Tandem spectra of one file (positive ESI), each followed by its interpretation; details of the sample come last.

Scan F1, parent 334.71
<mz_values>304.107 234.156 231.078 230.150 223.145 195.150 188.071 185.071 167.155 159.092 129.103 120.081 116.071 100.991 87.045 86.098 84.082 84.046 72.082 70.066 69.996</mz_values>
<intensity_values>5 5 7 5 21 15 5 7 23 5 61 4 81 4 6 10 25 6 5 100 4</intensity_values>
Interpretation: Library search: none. Formula: undetermined. Fragments with one fitting formula: 116.071 C5H10NO2+, 87.045 C4H7O2+, 86.098 C5H12N+, 84.082 C5H10N+, 84.046 C4H6NO+, 70.066 C4H8N+. Possible markers: 84.082 (lysine or pipecolate immonium), 70.066 (proline immonium). It comes off at 782 s.

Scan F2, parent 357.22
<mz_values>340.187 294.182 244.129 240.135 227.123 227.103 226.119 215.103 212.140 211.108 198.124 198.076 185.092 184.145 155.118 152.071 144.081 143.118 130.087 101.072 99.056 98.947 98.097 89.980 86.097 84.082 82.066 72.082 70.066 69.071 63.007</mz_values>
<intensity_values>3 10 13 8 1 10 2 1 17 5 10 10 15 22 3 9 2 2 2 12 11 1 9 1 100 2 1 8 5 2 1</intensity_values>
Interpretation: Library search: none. Formula: undetermined. Fragments with one fitting formula: 101.072 C4H9N2O+, 99.056 C4H7N2O+, 98.097 C6H12N+, 86.097 C5H12N+, 72.082 C4H10N+, 70.066 C4H8N+. Possible markers: 86.097 (leucine or isoleucine immonium). It comes off at 782 s.

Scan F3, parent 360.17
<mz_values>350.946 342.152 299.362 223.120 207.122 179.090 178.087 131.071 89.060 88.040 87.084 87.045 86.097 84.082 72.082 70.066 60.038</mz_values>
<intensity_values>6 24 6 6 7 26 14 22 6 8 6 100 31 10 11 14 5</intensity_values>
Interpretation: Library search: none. Formula: undetermined. Fragments with one fitting formula: 89.060 C4H9O2+, 88.040 C3H6NO2+, 87.045 C4H7O2+, 86.097 C5H12N+, 84.082 C5H10N+, 72.082 C4H10N+, 70.066 C4H8N+. Possible markers: 86.097 (leucine or isoleucine immonium). It comes off at 785 s.

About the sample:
Organism: Streptomyces coelicolor
Acquired on: Diones UltiMate 3000
Preparation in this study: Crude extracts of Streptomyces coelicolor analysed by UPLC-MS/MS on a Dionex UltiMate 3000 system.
Title: Streptomyces data August 2019
Keywords: Streptomyces
